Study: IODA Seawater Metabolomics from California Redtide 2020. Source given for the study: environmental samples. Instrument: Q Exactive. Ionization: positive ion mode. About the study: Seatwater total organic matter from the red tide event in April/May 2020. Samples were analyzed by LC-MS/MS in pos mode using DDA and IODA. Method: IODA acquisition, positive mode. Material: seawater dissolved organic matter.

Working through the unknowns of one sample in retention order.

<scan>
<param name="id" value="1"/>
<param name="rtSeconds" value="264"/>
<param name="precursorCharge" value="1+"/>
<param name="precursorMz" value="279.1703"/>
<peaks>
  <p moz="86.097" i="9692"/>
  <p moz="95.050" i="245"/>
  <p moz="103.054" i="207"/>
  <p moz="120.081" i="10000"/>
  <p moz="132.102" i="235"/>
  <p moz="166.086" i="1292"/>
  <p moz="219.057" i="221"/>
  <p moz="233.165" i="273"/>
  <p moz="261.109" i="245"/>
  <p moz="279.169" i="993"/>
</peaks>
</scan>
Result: [M+H]+ of C15H22N2O3; a weak lead is H-Leu-Phe-OH, CC(C)CC(N)C(=O)NC(Cc1ccccc1)C(=O)O or something close to it. Likely class: Carboxylic acids and derivatives. Confidence 0.52.
Possible structures for C15H22N2O3 [M+H]+ (probability): H-Leu-Phe-OH, CC(C)CC(N)C(=O)NC(Cc1ccccc1)C(=O)O 0.52; H-Ile-Phe, CCC(C)C(N)C(=O)NC(Cc1ccccc1)C(=O)O 0.06; none of these 0.42
Peaks: 86.097 C5H12N+; 120.081 C8H10N+; 166.086 C9H12NO2+; 279.169 C15H23N2O3+ precursor

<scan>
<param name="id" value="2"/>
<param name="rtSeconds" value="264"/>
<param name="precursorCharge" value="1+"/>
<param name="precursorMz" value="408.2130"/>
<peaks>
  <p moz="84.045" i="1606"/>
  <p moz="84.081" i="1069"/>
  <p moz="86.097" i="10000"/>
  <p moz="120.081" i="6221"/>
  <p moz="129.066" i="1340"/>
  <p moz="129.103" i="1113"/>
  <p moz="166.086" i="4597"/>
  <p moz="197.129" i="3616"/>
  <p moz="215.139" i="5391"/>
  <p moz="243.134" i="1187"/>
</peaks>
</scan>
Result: [M+H]+ of C20H29N3O6; a weak lead is Glu-Ile-Phe, CCC(C)C(NC(=O)C(N)CCC(=O)O)C(=O)NC(Cc1ccccc1)C(=O)O or something close to it. Likely class: Polypeptides. Confidence 0.53.
Possible structures for C20H29N3O6 [M+H]+ (probability): Glu-Leu-Phe, CC(C)CC(NC(=O)C(N)CCC(=O)O)C(=O)NC(Cc1ccccc1)C(=O)O 0.30; Glu-Ile-Phe, CCC(C)C(NC(=O)C(N)CCC(=O)O)C(=O)NC(Cc1ccccc1)C(=O)O 0.28; none of these 0.42
Peaks: 84.045 C4H6NO+; 84.081 C5H10N+; 86.097 C5H12N+; 120.081 C8H10N+; 129.066 C5H9N2O2+; 129.103 C6H13N2O+; 166.086 C9H12NO2+; 197.129 C10H17N2O2+; 215.139 C10H19N2O3+; 243.134 C11H19N2O4+

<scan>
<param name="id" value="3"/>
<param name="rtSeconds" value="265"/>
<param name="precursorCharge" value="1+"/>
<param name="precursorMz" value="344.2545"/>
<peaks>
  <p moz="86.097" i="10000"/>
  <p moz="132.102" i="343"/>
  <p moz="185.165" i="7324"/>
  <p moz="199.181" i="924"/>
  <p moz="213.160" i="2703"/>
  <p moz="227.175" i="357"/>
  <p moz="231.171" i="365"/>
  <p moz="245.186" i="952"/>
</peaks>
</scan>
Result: [M+H]+ of C17H33N3O4; a weak lead is Val-Leu-Ile, CCC(C)C(NC(=O)C(CC(C)C)NC(=O)C(N)C(C)C)C(=O)O or something close to it. Likely class: Polypeptides. Confidence 0.51.
Peaks: 86.097 C5H12N+; 185.165 C10H21N2O+; 199.181 C11H23N2O+; 213.160 C11H21N2O2+; 245.186 C12H25N2O3+ (C5H9NO lost)

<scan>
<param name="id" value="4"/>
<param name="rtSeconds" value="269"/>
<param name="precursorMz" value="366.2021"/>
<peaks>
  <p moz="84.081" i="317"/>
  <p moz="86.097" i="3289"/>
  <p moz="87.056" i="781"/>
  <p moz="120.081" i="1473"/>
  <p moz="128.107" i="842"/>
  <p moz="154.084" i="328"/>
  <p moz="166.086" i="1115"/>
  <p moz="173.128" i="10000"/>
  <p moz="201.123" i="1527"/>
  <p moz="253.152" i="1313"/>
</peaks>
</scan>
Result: [M+H]+ of C18H27N3O5; a weak lead is Ser-Leu-Phe, CC(C)CC(NC(=O)C(N)CO)C(=O)NC(Cc1ccccc1)C(=O)O or something close to it. Confidence 0.53.
Possible structures for C18H27N3O5 [M+H]+ (probability): Ser-Leu-Phe, CC(C)CC(NC(=O)C(N)CO)C(=O)NC(Cc1ccccc1)C(=O)O 0.26; Ser-Ile-Phe, CCC(C)C(NC(=O)C(N)CO)C(=O)NC(Cc1ccccc1)C(=O)O 0.07; none of these 0.67
Peaks: 86.097 C5H12N+; 87.056 C3H7N2O+; 120.081 C8H10N+; 128.107 C7H14NO+; 166.086 C9H12NO2+; 173.128 C8H17N2O2+; 201.123 C9H17N2O3+

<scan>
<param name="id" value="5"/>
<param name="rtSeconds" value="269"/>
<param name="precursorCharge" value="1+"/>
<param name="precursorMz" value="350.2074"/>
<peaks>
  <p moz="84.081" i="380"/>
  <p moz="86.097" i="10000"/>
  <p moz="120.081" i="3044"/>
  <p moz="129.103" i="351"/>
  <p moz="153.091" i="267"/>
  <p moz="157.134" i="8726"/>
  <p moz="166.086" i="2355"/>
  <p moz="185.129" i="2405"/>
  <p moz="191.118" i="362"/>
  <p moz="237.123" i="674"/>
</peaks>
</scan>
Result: [M+H]+ of C18H27N3O4; probably Ile-Ala-Phe, CCC(C)C(N)C(=O)NC(C)C(=O)NC(Cc1ccccc1)C(=O)O or a near isomer. Likely class: Polypeptides. Confidence 0.72.
Possible structures for C18H27N3O4 [M+H]+ (probability): Ile-Ala-Phe, CCC(C)C(N)C(=O)NC(C)C(=O)NC(Cc1ccccc1)C(=O)O 0.72; Leu-Ala-Phe, CC(C)CC(N)C(=O)NC(C)C(=O)NC(Cc1ccccc1)C(=O)O 0.06; none of these 0.22
Peaks: 86.097 C5H12N+; 120.081 C8H10N+; 157.134 C8H17N2O+; 166.086 C9H12NO2+; 185.129 C9H17N2O2+; 237.123 C12H17N2O3+

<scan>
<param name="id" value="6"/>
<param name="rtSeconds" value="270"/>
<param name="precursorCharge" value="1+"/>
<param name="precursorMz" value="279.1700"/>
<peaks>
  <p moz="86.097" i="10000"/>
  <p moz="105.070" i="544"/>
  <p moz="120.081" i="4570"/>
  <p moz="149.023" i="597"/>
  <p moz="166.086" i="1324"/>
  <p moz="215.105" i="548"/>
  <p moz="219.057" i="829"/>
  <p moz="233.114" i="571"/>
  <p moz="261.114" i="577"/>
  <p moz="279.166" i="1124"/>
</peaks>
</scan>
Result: [M+H]+ of C15H22N2O3; a weak lead is H-Leu-Phe-OH, CC(C)CC(N)C(=O)NC(Cc1ccccc1)C(=O)O or something close to it. Likely class: Carboxylic acids and derivatives. Confidence 0.56.
Possible structures for C15H22N2O3 [M+H]+ (probability): H-Leu-Phe-OH, CC(C)CC(N)C(=O)NC(Cc1ccccc1)C(=O)O 0.26; H-Ile-Phe, CCC(C)C(N)C(=O)NC(Cc1ccccc1)C(=O)O 0.07; none of these 0.67
Peaks: 86.097 C5H12N+; 105.070 C8H9+; 120.081 C8H10N+; 149.023 C8H5O3+; 166.086 C9H12NO2+

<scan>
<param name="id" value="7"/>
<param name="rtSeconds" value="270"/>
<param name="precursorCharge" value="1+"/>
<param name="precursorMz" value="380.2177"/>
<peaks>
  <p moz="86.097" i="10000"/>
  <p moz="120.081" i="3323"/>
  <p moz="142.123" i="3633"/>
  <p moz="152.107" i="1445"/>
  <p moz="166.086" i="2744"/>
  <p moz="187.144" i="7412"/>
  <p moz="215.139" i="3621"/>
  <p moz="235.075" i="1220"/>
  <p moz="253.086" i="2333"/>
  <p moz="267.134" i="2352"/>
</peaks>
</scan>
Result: [M+H]+ of C19H29N3O5; a weak lead is Ile-Thr-Phe, CCC(C)C(N)C(=O)NC(C(=O)NC(Cc1ccccc1)C(=O)O)C(C)O or something close to it. Likely class: Polypeptides. Confidence 0.54.
Possible structures for C19H29N3O5 [M+H]+ (probability): Ile-Thr-Phe, CCC(C)C(N)C(=O)NC(C(=O)NC(Cc1ccccc1)C(=O)O)C(C)O 0.54; Leu-Thr-Phe, CC(C)CC(N)C(=O)NC(C(=O)NC(Cc1ccccc1)C(=O)O)C(C)O 0.08; none of these 0.38
Peaks: 86.097 C5H12N+; 120.081 C8H10N+; 142.123 C8H16NO+; 152.107 C9H14NO+; 166.086 C9H12NO2+; 187.144 C9H19N2O2+; 215.139 C10H19N2O3+; 267.134 C13H19N2O4+

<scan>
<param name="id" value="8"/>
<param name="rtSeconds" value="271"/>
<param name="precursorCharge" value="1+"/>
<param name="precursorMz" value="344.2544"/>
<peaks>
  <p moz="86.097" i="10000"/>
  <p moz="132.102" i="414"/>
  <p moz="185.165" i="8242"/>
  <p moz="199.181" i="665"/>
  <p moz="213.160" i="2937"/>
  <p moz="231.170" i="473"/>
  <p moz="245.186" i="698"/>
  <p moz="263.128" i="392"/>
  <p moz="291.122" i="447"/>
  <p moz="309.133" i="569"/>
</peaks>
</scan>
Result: [M+H]+ of C17H33N3O4; a weak lead is Val-Leu-Ile, CCC(C)C(NC(=O)C(CC(C)C)NC(=O)C(N)C(C)C)C(=O)O or something close to it. Confidence 0.51.
Peaks: 86.097 C5H12N+; 132.102 C6H14NO2+; 185.165 C10H21N2O+; 199.181 C11H23N2O+; 213.160 C11H21N2O2+; 231.170 C11H23N2O3+; 245.186 C12H25N2O3+ (C5H9NO lost)

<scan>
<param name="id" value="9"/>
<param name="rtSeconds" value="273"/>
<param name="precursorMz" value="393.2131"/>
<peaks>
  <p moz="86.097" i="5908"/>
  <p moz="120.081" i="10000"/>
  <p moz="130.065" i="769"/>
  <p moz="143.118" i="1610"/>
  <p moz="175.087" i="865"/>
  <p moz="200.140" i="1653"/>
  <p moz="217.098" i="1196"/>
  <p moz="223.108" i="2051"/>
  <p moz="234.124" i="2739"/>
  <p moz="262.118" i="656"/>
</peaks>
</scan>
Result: [M+H]+ of C19H28N4O5; a weak lead is Asn-Phe-Leu, CC(C)CC(NC(=O)C(Cc1ccccc1)NC(=O)C(N)CC(N)=O)C(=O)O or something close to it. Likely class: Polypeptides. Confidence 0.52.
Possible structures for C19H28N4O5 [M+H]+ (probability): Asn-Phe-Leu, CC(C)CC(NC(=O)C(Cc1ccccc1)NC(=O)C(N)CC(N)=O)C(=O)O 0.31; Asn-Phe-Ile, CCC(C)C(NC(=O)C(Cc1ccccc1)NC(=O)C(N)CC(N)=O)C(=O)O 0.09; none of these 0.60
Peaks: 86.097 C5H12N+; 120.081 C8H10N+; 130.065 C9H8N+; 143.118 C7H15N2O+; 175.087 C10H11N2O+; 200.140 C9H18N3O2+; 217.098 C12H13N2O2+; 223.108 C11H15N2O3+; 234.124 C12H16N3O2+; 262.118 C13H16N3O3+

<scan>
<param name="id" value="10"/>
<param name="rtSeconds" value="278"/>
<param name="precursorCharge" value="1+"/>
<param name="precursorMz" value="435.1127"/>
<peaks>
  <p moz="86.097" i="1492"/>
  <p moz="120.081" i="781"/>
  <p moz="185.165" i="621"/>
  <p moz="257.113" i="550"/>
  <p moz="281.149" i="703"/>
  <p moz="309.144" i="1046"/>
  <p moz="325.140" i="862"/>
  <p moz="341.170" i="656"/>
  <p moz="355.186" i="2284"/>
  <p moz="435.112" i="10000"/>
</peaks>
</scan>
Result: By mass alone: 120.081 C8H10N+, 86.097 C5H12N+.

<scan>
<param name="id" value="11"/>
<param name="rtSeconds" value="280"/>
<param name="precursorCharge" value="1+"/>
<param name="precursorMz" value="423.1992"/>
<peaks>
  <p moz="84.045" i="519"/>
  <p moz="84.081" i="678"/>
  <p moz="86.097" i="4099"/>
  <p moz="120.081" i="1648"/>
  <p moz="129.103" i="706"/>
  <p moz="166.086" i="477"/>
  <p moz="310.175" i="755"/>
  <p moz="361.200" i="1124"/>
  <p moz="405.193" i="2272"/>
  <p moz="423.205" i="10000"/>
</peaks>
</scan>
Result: By mass alone: 129.103 C6H13N2O+, 120.081 C8H10N+, 86.097 C5H12N+, 84.081 C5H10N+, 84.045 C4H6NO+.

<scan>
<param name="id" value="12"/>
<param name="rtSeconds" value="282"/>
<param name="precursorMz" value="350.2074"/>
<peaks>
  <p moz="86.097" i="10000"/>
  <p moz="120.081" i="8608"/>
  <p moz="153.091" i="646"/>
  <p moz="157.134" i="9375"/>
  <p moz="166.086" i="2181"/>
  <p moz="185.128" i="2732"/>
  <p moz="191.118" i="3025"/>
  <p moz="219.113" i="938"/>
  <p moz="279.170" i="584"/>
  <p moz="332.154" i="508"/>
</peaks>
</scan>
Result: [M+H]+ of C18H27N3O4; a weak lead is Ala-Phe-Ile, CCC(C)C(NC(=O)C(Cc1ccccc1)NC(=O)C(C)N)C(=O)O or something close to it. Confidence 0.51.
Possible structures for C18H27N3O4 [M+H]+ (probability): Ala-Phe-Leu, CC(C)CC(NC(=O)C(Cc1ccccc1)NC(=O)C(C)N)C(=O)O 0.16; Ala-Phe-Ile, CCC(C)C(NC(=O)C(Cc1ccccc1)NC(=O)C(C)N)C(=O)O 0.12; none of these 0.72
Peaks: 86.097 C5H12N+; 120.081 C8H10N+; 153.091 C9H13O2+; 157.134 C8H17N2O+; 166.086 C9H12NO2+; 185.128 C9H17N2O2+; 191.118 C11H15N2O+; 219.113 C12H15N2O2+; 279.170 C15H23N2O3+ (C3H5NO lost)

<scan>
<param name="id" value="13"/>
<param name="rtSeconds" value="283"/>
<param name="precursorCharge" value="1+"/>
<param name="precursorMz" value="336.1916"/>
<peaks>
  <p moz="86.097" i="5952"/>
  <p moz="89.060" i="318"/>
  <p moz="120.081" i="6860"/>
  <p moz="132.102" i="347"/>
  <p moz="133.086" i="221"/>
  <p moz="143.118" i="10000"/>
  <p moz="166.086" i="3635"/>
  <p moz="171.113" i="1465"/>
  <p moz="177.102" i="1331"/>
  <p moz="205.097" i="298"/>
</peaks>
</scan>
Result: [M+H]+ of C17H25N3O4; a weak lead is Gly-Leu-Phe, CC(C)CC(NC(=O)CN)C(=O)NC(Cc1ccccc1)C(=O)O or something close to it. Confidence 0.52.
Possible structures for C17H25N3O4 [M+H]+ (probability): Gly-Leu-Phe, CC(C)CC(NC(=O)CN)C(=O)NC(Cc1ccccc1)C(=O)O 0.29; Gly-Phe-Leu, CC(C)CC(NC(=O)C(Cc1ccccc1)NC(=O)CN)C(=O)O 0.05; Gly-Phe-Ile, CCC(C)C(NC(=O)C(Cc1ccccc1)NC(=O)CN)C(=O)O 0.05; Gly-Ile-Phe, CCC(C)C(NC(=O)CN)C(=O)NC(Cc1ccccc1)C(=O)O 0.05; none of these 0.56
Peaks: 86.097 C5H12N+; 120.081 C8H10N+; 143.118 C7H15N2O+; 166.086 C9H12NO2+; 171.113 C8H15N2O2+; 177.102 C10H13N2O+

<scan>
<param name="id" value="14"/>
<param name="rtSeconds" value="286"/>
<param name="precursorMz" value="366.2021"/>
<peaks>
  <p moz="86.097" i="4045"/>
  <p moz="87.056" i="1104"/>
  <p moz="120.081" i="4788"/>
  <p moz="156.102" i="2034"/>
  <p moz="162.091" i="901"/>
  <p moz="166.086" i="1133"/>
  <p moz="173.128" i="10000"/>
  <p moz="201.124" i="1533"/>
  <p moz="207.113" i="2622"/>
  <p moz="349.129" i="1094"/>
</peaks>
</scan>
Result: [M+H]+ of C18H27N3O5; a weak lead is Leu-Ser-Phe, CC(C)CC(N)C(=O)NC(CO)C(=O)NC(Cc1ccccc1)C(=O)O or something close to it. Confidence 0.52.
Peaks: 86.097 C5H12N+; 87.056 C3H7N2O+; 120.081 C8H10N+; 156.102 C8H14NO2+; 162.091 C10H12NO+; 166.086 C9H12NO2+; 173.128 C8H17N2O2+; 201.124 C9H17N2O3+; 207.113 C11H15N2O2+

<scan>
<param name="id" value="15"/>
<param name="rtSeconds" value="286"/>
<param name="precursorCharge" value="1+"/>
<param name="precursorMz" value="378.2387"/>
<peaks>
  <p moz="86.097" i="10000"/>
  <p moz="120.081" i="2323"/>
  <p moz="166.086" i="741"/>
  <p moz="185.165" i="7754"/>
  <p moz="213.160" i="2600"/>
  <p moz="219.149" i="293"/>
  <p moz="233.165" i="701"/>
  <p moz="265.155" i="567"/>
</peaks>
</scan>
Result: [M+H]+ of C20H31N3O4; a weak lead is Ile-Val-Phe, CCC(C)C(N)C(=O)NC(C(=O)NC(Cc1ccccc1)C(=O)O)C(C)C or something close to it. Confidence 0.52.
Possible structures for C20H31N3O4 [M+H]+ (probability): Ile-Val-Phe, CCC(C)C(N)C(=O)NC(C(=O)NC(Cc1ccccc1)C(=O)O)C(C)C 0.13; Leu-Val-Phe, CC(C)CC(N)C(=O)NC(C(=O)NC(Cc1ccccc1)C(=O)O)C(C)C 0.10; Val-Leu-Phe, CC(C)CC(NC(=O)C(N)C(C)C)C(=O)NC(Cc1ccccc1)C(=O)O 0.07; Val-Ile-Phe, CCC(C)C(NC(=O)C(N)C(C)C)C(=O)NC(Cc1ccccc1)C(=O)O 0.06; none of these 0.64
Peaks: 86.097 C5H12N+; 120.081 C8H10N+; 166.086 C9H12NO2+; 185.165 C10H21N2O+; 213.160 C11H21N2O2+; 233.165 C14H21N2O+; 265.155 C14H21N2O3+

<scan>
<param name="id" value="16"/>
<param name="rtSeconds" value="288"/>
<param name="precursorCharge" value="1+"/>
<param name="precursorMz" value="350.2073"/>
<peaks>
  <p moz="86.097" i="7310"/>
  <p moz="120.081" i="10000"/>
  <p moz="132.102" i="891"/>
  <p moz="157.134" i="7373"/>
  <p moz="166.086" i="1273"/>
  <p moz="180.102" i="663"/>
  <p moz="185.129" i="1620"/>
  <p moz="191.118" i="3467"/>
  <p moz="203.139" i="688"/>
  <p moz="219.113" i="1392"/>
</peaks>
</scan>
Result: [M+H]+ of C18H27N3O4; a weak lead is Ala-Phe-Ile, CCC(C)C(NC(=O)C(Cc1ccccc1)NC(=O)C(C)N)C(=O)O or something close to it. Confidence 0.51.
Possible structures for C18H27N3O4 [M+H]+ (probability): Ala-Phe-Leu, CC(C)CC(NC(=O)C(Cc1ccccc1)NC(=O)C(C)N)C(=O)O 0.16; Ala-Phe-Ile, CCC(C)C(NC(=O)C(Cc1ccccc1)NC(=O)C(C)N)C(=O)O 0.12; none of these 0.72
Peaks: 86.097 C5H12N+; 120.081 C8H10N+; 132.102 C6H14NO2+; 157.134 C8H17N2O+; 166.086 C9H12NO2+; 180.102 C10H14NO2+; 185.129 C9H17N2O2+; 191.118 C11H15N2O+; 203.139 C9H19N2O3+; 219.113 C12H15N2O2+

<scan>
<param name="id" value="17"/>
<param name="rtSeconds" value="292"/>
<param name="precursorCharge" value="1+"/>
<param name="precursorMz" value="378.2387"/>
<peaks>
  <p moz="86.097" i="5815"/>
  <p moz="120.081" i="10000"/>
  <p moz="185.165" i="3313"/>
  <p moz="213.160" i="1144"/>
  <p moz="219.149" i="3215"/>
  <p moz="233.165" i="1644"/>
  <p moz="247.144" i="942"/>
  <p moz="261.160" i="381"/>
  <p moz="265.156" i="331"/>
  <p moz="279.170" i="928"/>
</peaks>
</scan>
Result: [M+H]+ of C20H31N3O4; a weak lead is Ile-Val-Phe, CCC(C)C(N)C(=O)NC(C(=O)NC(Cc1ccccc1)C(=O)O)C(C)C or something close to it. Likely class: Polypeptides. Confidence 0.52.
Possible structures for C20H31N3O4 [M+H]+ (probability): Ile-Val-Phe, CCC(C)C(N)C(=O)NC(C(=O)NC(Cc1ccccc1)C(=O)O)C(C)C 0.13; Leu-Val-Phe, CC(C)CC(N)C(=O)NC(C(=O)NC(Cc1ccccc1)C(=O)O)C(C)C 0.10; Val-Leu-Phe, CC(C)CC(NC(=O)C(N)C(C)C)C(=O)NC(Cc1ccccc1)C(=O)O 0.07; Val-Ile-Phe, CCC(C)C(NC(=O)C(N)C(C)C)C(=O)NC(Cc1ccccc1)C(=O)O 0.06; none of these 0.64
Peaks: 86.097 C5H12N+; 120.081 C8H10N+; 185.165 C10H21N2O+; 213.160 C11H21N2O2+; 219.149 C13H19N2O+; 233.165 C14H21N2O+; 247.144 C14H19N2O2+; 279.170 C15H23N2O3+ (C5H9NO lost)

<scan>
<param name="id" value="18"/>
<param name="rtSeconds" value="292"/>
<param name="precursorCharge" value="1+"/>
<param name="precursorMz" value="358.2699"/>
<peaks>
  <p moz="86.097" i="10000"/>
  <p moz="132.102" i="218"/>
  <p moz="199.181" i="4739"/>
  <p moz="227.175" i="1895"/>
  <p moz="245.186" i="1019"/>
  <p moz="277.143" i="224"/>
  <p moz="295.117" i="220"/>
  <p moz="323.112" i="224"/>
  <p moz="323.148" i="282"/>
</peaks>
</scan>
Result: C18H36N3O4+; most likely C18H35N3O4 as [M+H]+. No structure assigned. Confidence 0.97.
Possible structures for C18H35N3O4 [M+H]+ (probability): Leu-leu-leu, CC(C)CC(N)C(=O)NC(CC(C)C)C(=O)NC(CC(C)C)C(=O)O 0.15; Ile-Ile-Ile, CCC(C)C(N)C(=O)NC(C(=O)NC(C(=O)O)C(C)CC)C(C)CC 0.04; none of these 0.81
Peaks: 86.097 C5H12N+; 199.181 C11H23N2O+; 227.175 C12H23N2O2+; 245.186 C12H25N2O3+

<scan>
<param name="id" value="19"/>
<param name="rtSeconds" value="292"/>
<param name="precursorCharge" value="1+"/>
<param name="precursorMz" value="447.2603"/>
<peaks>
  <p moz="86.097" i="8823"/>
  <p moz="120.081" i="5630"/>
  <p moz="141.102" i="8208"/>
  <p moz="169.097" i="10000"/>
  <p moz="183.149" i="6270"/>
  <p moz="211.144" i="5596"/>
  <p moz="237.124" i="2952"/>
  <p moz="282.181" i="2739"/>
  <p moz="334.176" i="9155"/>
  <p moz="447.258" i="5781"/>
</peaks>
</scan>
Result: By mass alone: 141.102 C7H13N2O+, 120.081 C8H10N+, 86.097 C5H12N+. Candidate ion formulas, none certain: C23H35N4O5+ (98% of fragment height).

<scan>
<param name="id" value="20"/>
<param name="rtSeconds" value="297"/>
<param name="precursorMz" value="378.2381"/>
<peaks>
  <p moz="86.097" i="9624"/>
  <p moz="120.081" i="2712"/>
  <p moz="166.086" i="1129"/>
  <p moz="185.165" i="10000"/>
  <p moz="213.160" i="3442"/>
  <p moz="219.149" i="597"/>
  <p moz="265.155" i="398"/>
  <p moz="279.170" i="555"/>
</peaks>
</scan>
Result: [M+H]+ of C20H31N3O4; a weak lead is Ile-Val-Phe, CCC(C)C(N)C(=O)NC(C(=O)NC(Cc1ccccc1)C(=O)O)C(C)C or something close to it. Likely class: Polypeptides. Confidence 0.52.
Possible structures for C20H31N3O4 [M+H]+ (probability): Ile-Val-Phe, CCC(C)C(N)C(=O)NC(C(=O)NC(Cc1ccccc1)C(=O)O)C(C)C 0.13; Leu-Val-Phe, CC(C)CC(N)C(=O)NC(C(=O)NC(Cc1ccccc1)C(=O)O)C(C)C 0.10; Val-Leu-Phe, CC(C)CC(NC(=O)C(N)C(C)C)C(=O)NC(Cc1ccccc1)C(=O)O 0.07; Val-Ile-Phe, CCC(C)C(NC(=O)C(N)C(C)C)C(=O)NC(Cc1ccccc1)C(=O)O 0.06; none of these 0.64
Peaks: 86.097 C5H12N+; 120.081 C8H10N+; 166.086 C9H12NO2+; 185.165 C10H21N2O+; 213.160 C11H21N2O2+; 219.149 C13H19N2O+; 279.170 C15H23N2O3+ (C5H9NO lost)

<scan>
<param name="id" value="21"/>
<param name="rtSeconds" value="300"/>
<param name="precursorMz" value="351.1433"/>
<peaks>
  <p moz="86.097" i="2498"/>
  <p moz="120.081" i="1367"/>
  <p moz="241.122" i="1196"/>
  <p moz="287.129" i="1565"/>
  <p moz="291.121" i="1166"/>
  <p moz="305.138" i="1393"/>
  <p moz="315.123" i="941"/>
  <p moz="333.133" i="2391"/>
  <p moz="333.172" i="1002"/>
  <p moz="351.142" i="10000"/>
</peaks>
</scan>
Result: Neutral losses: H2O to 333.133, 2 H2O to 315.123, CH2O2 to 305.138, CH2O2 + H2O to 287.129. By mass alone: 120.081 C8H10N+, 86.097 C5H12N+.

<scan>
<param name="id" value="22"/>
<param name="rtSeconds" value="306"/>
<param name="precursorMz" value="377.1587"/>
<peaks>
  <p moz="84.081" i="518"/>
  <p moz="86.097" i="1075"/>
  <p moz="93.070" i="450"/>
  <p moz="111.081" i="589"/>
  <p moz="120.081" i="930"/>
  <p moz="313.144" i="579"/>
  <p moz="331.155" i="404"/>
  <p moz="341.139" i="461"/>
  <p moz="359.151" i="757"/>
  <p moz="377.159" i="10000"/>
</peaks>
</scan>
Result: Neutral losses: CH2O2 + H2O to 313.144. By mass alone: 120.081 C8H10N+, 111.081 C7H11O+, 93.070 C7H9+, 86.097 C5H12N+, 84.081 C5H10N+.

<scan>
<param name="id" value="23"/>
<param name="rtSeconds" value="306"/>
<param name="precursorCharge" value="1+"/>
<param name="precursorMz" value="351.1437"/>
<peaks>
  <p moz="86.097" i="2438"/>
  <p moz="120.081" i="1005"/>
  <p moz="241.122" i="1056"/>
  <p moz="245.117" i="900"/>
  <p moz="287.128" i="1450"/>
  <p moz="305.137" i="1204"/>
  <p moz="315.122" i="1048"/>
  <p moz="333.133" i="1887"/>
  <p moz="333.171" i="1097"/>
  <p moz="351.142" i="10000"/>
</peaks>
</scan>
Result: Neutral losses: H2O to 333.133, 2 H2O to 315.122, CH2O2 + H2O to 287.128. By mass alone: 120.081 C8H10N+, 86.097 C5H12N+.

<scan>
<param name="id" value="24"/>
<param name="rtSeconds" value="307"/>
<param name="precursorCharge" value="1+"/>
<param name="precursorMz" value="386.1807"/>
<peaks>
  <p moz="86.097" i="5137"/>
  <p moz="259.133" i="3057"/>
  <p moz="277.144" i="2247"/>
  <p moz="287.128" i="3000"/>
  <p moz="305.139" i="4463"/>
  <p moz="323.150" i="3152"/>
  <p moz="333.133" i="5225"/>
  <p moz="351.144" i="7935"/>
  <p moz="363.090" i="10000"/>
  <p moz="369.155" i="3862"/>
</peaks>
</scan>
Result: Ion formula C18H28NO8+; adduct and structure open. Confidence 1.00.
Peaks: 259.133 C16H19O3+; 277.144 C16H21O4+; 287.128 C17H19O4+ (CH9NO4 lost); 305.139 C17H21O5+ (CH7NO3 lost); 323.150 C17H23O6+ (CH5NO2 lost); 333.133 C18H21O6+ (2 H2O + NH3 lost); 351.144 C18H23O7+ (H2O + NH3 lost); 369.155 C18H25O8+ (NH3 lost)

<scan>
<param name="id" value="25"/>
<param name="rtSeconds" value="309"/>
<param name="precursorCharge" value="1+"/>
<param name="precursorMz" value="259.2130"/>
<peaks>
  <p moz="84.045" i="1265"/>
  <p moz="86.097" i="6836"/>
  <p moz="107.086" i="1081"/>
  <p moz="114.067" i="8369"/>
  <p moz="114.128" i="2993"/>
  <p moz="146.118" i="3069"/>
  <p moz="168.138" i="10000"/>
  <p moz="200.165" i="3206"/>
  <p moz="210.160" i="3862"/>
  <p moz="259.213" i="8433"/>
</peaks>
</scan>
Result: C12H27N4O2+; most likely C12H26N4O2 as [M+H]+. No structure assigned. Confidence 0.77.
Peaks: 84.045 C4H6NO+; 86.097 C5H12N+; 107.086 C8H11+; 114.067 C4H8N3O+; 114.128 C7H16N+; 146.118 C7H16NO2+; 168.138 C10H18NO+ (C2H9N3O lost); 200.165 C11H22NO2+ (CH5N3 lost); 210.160 C11H20N3O+ (CH7NO lost); 259.213 C12H27N4O2+ precursor

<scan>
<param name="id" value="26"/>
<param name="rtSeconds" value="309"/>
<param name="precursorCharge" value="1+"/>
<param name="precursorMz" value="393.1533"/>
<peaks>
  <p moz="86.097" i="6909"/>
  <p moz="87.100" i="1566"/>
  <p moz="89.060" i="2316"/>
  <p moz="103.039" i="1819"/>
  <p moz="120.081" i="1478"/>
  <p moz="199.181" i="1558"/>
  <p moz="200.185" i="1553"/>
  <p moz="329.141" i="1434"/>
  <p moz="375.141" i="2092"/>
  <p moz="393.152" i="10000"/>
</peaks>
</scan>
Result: By mass alone: 120.081 C8H10N+, 103.039 C4H7O3+, 89.060 C4H9O2+, 86.097 C5H12N+.

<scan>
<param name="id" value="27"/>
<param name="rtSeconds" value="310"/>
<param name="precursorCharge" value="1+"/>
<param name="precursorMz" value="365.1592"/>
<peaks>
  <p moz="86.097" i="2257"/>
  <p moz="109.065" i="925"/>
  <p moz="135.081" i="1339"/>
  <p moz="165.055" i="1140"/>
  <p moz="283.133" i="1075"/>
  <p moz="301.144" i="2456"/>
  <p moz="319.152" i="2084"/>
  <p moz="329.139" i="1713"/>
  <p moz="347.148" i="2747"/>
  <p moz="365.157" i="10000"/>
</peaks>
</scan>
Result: Neutral losses: H2O to 347.148, 2 H2O to 329.139, CH2O2 + H2O to 301.144. By mass alone: 135.081 C9H11O+, 109.065 C7H9O+, 86.097 C5H12N+.

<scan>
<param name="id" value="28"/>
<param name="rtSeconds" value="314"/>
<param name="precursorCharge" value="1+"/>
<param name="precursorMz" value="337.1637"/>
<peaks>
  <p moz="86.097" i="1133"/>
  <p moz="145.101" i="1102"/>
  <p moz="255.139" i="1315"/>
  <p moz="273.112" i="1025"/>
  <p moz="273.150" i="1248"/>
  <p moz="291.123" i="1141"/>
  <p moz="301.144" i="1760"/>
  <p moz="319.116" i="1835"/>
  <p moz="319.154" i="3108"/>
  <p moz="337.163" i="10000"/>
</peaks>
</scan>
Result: Neutral losses: H2O to 319.154, 2 H2O to 301.144, C2H6O to 291.123. By mass alone: 145.101 C11H13+, 86.097 C5H12N+.

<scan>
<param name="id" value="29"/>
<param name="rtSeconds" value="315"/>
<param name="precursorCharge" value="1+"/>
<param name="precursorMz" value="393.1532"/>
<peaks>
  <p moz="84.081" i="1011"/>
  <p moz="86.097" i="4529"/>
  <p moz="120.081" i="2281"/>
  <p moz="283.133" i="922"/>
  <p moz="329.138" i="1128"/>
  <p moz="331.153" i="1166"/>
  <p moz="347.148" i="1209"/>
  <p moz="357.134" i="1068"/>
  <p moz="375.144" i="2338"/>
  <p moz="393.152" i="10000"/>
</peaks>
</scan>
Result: Neutral losses: H2O to 375.144, CH2O2 to 347.148, CH2O2 + H2O to 329.138. By mass alone: 120.081 C8H10N+, 86.097 C5H12N+, 84.081 C5H10N+.

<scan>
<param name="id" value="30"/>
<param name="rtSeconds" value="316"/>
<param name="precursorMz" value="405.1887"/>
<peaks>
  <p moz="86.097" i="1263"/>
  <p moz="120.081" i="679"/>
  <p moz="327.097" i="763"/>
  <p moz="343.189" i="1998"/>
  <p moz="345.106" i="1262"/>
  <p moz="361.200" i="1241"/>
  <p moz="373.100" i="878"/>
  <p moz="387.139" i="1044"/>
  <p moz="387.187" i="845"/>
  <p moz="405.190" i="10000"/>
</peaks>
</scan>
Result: Neutral losses: CO2 to 361.200. By mass alone: 120.081 C8H10N+, 86.097 C5H12N+.
